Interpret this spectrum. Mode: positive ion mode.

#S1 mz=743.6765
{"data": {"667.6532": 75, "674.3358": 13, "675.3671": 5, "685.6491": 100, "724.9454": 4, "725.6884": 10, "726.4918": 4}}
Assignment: Ion formula probably C49H88N2NaO+. A better scan would help confirm this. (p = 0.79). Eluted at 32.2 min.

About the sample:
Source given for the study: soil microbial community
Acquired on: LTQ Orbitrap Velos Pro
Sample metadata: material: arid grassland soil; time: 180 min after wet-up; treatment: rewetting with water to 19% gravimetric water; method: LC-MS/MS positive mode, reversed-phase lipidomics
Dataset: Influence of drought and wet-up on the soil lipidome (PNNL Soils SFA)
Tags: soil lipidomics, drought, wet-up
